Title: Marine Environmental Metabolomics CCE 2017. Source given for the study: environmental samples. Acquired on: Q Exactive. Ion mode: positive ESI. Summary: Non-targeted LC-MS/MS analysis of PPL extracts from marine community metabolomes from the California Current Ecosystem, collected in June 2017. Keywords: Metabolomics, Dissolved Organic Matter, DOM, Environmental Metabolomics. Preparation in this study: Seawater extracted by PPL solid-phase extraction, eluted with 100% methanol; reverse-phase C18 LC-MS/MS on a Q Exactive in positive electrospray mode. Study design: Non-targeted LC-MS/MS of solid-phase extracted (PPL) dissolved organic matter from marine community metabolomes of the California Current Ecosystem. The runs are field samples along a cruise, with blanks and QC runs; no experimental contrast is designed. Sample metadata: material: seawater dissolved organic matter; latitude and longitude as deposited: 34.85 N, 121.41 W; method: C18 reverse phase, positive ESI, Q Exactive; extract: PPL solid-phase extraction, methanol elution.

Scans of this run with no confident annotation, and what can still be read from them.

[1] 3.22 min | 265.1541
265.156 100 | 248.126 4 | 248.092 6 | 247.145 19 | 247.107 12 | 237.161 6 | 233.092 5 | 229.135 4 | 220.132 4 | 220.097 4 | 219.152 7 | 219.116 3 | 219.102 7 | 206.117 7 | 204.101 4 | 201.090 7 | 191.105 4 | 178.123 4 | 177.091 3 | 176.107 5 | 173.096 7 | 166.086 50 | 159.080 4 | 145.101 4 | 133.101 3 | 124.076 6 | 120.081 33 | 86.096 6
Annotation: By mass alone: 124.076 C7H10NO+, 120.081 C8H10N+, 86.096 C5H12N+. Possible markers: 120.081 (phenylalanine immonium).

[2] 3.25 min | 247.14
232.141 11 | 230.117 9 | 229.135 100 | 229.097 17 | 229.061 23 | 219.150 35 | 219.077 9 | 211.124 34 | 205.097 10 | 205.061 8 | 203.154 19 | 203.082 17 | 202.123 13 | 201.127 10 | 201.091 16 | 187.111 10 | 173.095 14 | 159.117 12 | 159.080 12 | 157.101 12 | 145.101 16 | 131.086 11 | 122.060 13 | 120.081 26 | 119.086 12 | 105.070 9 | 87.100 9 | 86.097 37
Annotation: By mass alone: 122.060 C7H8NO+, 120.081 C8H10N+, 119.086 C9H11+, 105.070 C8H9+, 86.097 C5H12N+. Possible markers: 120.081 (phenylalanine immonium), 86.097 (leucine or isoleucine immonium).

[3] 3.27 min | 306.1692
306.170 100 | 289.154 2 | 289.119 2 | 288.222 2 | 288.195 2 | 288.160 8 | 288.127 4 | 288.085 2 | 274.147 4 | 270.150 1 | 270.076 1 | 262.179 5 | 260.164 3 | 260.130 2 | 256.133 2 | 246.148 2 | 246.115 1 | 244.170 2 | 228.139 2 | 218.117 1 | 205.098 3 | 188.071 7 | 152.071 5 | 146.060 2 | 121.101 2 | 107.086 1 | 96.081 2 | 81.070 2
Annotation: By mass alone: 152.071 C8H10NO2+, 121.101 C9H13+, 107.086 C8H11+, 96.081 C6H10N+, 81.070 C6H9+.
